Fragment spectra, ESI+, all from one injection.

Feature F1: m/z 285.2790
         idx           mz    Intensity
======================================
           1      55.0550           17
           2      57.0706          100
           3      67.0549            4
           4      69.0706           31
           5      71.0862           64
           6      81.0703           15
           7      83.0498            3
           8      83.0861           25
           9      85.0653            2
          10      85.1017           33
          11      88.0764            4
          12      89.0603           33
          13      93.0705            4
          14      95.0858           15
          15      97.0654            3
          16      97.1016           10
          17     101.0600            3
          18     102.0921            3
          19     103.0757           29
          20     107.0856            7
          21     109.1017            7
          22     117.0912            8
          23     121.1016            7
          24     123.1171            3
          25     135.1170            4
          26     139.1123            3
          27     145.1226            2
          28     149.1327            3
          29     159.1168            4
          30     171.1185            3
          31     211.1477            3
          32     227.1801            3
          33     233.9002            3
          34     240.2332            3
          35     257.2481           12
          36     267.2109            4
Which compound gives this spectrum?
By mass alone: 117.0912 C6H13O2+, 103.0757 C5H11O2+, 97.1016 C7H13+, 89.0603 C4H9O2+, 85.1017 C6H13+, 83.0861 C6H11+, 81.0703 C6H9+, 71.0862 C5H11+, 69.0706 C5H9+. No formula scored well. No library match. Observed at 521 s.

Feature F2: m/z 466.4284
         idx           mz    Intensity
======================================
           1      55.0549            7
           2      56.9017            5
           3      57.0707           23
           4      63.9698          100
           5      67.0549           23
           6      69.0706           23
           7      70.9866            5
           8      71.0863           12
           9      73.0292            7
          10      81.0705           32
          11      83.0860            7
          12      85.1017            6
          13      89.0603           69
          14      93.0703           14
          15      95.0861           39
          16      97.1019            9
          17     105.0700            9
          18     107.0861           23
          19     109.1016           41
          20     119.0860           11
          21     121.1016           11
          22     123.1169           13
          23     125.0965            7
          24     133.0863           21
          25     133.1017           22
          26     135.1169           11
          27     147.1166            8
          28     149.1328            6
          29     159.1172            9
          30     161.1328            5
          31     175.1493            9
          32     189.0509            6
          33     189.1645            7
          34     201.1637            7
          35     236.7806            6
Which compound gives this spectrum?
By mass alone: 161.1328 C12H17+, 159.1172 C12H15+, 149.1328 C11H17+, 147.1166 C11H15+, 125.0965 C8H13O+, 123.1169 C9H15+, 119.0860 C9H11+, 109.1016 C8H13+, 107.0861 C8H11+, 105.0700 C8H9+, 95.0861 C7H11+, 93.0703 C7H9+, 89.0603 C4H9O2+, 85.1017 C6H13+, 83.0860 C6H11+, 81.0705 C6H9+, 67.0549 C5H7+. No formula scored well. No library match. Observed at 526 s.

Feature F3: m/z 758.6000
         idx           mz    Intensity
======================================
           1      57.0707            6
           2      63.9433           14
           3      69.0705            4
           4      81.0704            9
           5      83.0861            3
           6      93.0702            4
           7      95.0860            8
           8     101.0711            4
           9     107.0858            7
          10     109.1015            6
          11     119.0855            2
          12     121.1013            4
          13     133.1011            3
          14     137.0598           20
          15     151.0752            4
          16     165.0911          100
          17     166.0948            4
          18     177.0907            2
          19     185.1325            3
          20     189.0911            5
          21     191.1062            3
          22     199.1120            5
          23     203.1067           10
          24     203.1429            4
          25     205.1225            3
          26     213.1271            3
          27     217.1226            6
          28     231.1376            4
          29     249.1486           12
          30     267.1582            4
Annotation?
By mass alone: 109.1015 C8H13+, 107.0858 C8H11+, 95.0860 C7H11+, 81.0704 C6H9+. No formula scored well. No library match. Observed at 528 s.

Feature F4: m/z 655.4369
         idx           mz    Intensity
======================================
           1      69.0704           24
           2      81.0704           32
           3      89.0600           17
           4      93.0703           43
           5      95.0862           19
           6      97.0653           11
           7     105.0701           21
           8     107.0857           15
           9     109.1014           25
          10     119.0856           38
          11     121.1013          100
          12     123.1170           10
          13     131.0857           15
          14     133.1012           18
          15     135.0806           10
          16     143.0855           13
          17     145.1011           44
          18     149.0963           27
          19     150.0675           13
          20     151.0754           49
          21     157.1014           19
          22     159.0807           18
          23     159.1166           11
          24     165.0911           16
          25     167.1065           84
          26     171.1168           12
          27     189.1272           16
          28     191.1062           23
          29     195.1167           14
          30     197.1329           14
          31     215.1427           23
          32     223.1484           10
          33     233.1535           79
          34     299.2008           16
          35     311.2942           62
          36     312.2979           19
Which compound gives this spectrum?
By mass alone: 171.1168 C13H15+, 159.1166 C12H15+, 157.1014 C12H13+, 149.0963 C10H13O+, 145.1011 C11H13+, 143.0855 C11H11+, 135.0806 C9H11O+, 131.0857 C10H11+, 123.1170 C9H15+, 119.0856 C9H11+, 109.1014 C8H13+, 107.0857 C8H11+, 105.0701 C8H9+, 97.0653 C6H9O+, 95.0862 C7H11+, 93.0703 C7H9+, 89.0600 C4H9O2+, 81.0704 C6H9+, 69.0704 C5H9+. No formula scored well. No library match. Observed at 534 s.

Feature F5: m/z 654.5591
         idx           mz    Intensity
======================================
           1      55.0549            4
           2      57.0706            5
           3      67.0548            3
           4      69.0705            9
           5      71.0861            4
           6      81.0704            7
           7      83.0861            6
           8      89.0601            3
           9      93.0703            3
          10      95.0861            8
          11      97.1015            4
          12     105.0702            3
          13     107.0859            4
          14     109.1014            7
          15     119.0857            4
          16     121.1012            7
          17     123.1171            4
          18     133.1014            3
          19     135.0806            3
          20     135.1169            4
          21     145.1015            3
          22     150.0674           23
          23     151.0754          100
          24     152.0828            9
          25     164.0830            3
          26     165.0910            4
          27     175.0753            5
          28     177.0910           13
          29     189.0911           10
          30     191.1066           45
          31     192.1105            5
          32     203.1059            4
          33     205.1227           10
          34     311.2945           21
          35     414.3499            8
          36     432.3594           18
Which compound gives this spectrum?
By mass alone: 109.1014 C8H13+, 95.0861 C7H11+, 83.0861 C6H11+, 81.0704 C6H9+, 69.0705 C5H9+. No formula scored well. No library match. Observed at 538 s.

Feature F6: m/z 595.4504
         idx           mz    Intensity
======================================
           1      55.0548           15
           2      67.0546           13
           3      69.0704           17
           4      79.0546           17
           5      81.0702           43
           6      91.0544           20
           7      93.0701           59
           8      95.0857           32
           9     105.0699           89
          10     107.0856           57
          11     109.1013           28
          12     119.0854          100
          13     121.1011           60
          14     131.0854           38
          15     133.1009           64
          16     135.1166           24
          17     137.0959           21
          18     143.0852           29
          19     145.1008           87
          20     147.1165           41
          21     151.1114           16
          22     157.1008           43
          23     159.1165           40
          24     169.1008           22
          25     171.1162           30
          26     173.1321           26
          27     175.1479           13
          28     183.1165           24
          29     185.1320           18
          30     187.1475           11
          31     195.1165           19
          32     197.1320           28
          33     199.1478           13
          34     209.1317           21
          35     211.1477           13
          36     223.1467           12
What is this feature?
By mass alone: 173.1321 C13H17+, 159.1165 C12H15+, 147.1165 C11H15+, 145.1008 C11H13+, 143.0852 C11H11+, 137.0959 C9H13O+, 131.0854 C10H11+, 119.0854 C9H11+, 109.1013 C8H13+, 107.0856 C8H11+, 105.0699 C8H9+, 95.0857 C7H11+, 93.0701 C7H9+, 91.0544 C7H7+, 81.0702 C6H9+, 79.0546 C6H7+, 69.0704 C5H9+, 67.0546 C5H7+, 55.0548 C4H7+. No formula scored well. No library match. Observed at 540 s.

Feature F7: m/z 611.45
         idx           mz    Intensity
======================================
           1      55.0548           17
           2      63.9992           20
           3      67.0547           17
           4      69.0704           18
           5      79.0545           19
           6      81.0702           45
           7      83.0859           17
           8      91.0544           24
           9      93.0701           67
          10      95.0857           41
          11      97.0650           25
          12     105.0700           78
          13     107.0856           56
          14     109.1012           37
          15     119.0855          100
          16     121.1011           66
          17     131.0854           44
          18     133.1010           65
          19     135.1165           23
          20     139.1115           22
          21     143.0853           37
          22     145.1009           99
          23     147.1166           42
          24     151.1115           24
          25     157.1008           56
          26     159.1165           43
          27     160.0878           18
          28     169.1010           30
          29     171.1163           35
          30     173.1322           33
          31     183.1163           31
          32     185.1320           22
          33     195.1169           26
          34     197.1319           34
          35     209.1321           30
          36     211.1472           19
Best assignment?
By mass alone: 173.1322 C13H17+, 169.1010 C13H13+, 159.1165 C12H15+, 157.1008 C12H13+, 147.1166 C11H15+, 145.1009 C11H13+, 143.0853 C11H11+, 139.1115 C9H15O+, 131.0854 C10H11+, 119.0855 C9H11+, 109.1012 C8H13+, 107.0856 C8H11+, 105.0700 C8H9+, 97.0650 C6H9O+, 95.0857 C7H11+, 93.0701 C7H9+, 91.0544 C7H7+, 83.0859 C6H11+, 81.0702 C6H9+, 79.0545 C6H7+, 69.0704 C5H9+, 67.0547 C5H7+, 55.0548 C4H7+. No formula scored well. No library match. Observed at 540 s.

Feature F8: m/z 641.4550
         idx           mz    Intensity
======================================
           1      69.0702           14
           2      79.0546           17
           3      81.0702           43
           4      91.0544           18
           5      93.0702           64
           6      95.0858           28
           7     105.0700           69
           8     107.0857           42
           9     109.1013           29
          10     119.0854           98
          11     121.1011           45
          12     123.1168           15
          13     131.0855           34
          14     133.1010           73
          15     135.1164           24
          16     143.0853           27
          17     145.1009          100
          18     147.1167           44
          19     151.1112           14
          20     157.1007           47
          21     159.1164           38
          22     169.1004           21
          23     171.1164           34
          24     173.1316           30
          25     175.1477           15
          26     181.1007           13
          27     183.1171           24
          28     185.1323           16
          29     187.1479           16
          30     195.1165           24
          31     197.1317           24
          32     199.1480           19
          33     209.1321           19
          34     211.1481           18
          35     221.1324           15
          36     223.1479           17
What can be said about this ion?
By mass alone: 147.1167 C11H15+, 145.1009 C11H13+, 143.0853 C11H11+, 131.0855 C10H11+, 123.1168 C9H15+, 119.0854 C9H11+, 109.1013 C8H13+, 107.0857 C8H11+, 105.0700 C8H9+, 95.0858 C7H11+, 93.0702 C7H9+, 91.0544 C7H7+, 81.0702 C6H9+, 79.0546 C6H7+, 69.0702 C5H9+. No formula scored well. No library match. Observed at 541 s.

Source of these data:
Organism or sample type: Euphorbiaceae
MS platform: Q-Exactive Plus
Preparation in this study: Crude EtOAc extracts of plant material; Q-Exactive Plus, data-dependent MS2, positive ionisation mode.
Study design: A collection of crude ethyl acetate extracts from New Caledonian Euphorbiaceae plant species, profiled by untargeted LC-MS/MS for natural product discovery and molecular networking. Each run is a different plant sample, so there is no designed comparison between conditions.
Extract: ethyl acetate
Setting: New Caledonia
Method: Q-Exactive Plus, ddMS2, positive mode
Material: plant crude extract
Title: New Caledonian Euphorbiaceae part1
Accession: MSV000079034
